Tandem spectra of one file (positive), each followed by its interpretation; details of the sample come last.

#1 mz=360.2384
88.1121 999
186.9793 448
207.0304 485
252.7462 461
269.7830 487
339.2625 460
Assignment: Ion formula probably C18H34NO6+. Another ion of the same compound would help confirm this. Some main peaks are unassigned, so the spectrum may be mixed. The spectrum may be mixed. Retention time: 911 s. Energy setting: 30.

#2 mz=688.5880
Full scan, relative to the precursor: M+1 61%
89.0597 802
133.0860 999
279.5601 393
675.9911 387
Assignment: Ion formula probably C43H78NO5+. A better scan would help confirm this. (p = 0.83). Retention time: 911 s. Energy setting: 30.

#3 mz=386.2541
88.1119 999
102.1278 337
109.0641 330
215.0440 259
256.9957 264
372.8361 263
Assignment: Ion formula probably C20H36NO6+. A better scan would help confirm this. (p = 0.74) The spectrum may be mixed. Retention time: 911 s. Energy setting: 30.
Fragment ions: 88.1119 C5H14N+ | 102.1278 C6H16N+ | 109.0641 C7H9O+

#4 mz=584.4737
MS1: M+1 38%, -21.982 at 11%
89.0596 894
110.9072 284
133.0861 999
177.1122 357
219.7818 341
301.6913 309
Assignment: Tentatively CCCCCCCCCCCCCCOCCOCCOCCOCCOCCOCCOCCOCCO or a related isomer (C30H62O9, [M+NH4]+). Class: Organooxygen compounds. (p = 0.57). Retention time: 911 s. Energy setting: 30.
Fragment ions: 89.0596 C4H9O2+ | 133.0861 C6H13O3+ | 177.1122 C8H17O4+
Ranked candidates for C30H62O9 [M+NH4]+: CCCCCCCCCCCCCCOCCOCCOCCOCCOCCOCCOCCOCCO 0.57 | something else 0.43

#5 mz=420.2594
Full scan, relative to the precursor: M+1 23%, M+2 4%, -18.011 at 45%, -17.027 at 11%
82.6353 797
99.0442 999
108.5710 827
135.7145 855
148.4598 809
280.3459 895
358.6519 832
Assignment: Ion formula probably C20H38NO8+. A better scan would help confirm this. Some main peaks are unassigned, so the spectrum may be mixed. Retention time: 911 s. Energy setting: 30.

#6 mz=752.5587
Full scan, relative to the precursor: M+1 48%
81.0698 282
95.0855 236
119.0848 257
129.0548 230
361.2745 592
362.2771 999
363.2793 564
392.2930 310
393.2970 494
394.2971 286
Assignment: Ion formula C43H79NO7P+; adduct and structure open. (p = 0.99). Retention time: 912 s. Energy setting: 30.
Fragment ions: 81.0698 C6H9+ | 95.0855 C7H11+ | 119.0848 C9H11+ | 129.0548 C6H9O3+ | 392.2930 C20H43NO4P+

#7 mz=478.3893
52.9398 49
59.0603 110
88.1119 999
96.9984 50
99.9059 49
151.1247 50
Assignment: Ion formula C29H52NO4+; adduct and structure open. A better scan would help confirm this. (p = 0.90) The spectrum may be mixed. Retention time: 911 s. Energy setting: 30.
Fragment ions: 88.1119 C5H14N+

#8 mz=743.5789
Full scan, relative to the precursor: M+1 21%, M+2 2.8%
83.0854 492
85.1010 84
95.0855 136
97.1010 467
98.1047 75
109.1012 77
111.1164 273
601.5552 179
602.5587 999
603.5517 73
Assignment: Ion formula probably C42H81NO7P+. The selected precursor is its M+1 isotope peak. (p = 0.74). Retention time: 911 s. Energy setting: 30.

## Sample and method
Source: Caenorhabditis elegans
Mass spectrometer: Thermo Orbitrap ID-X Tribrid
Medium: NGM plates with OP50, 51 mM NaCl
Time: day 1 adult
Material: whole worms (day 1 adults)
Method: positive mode lipidomics, C18
Genotype: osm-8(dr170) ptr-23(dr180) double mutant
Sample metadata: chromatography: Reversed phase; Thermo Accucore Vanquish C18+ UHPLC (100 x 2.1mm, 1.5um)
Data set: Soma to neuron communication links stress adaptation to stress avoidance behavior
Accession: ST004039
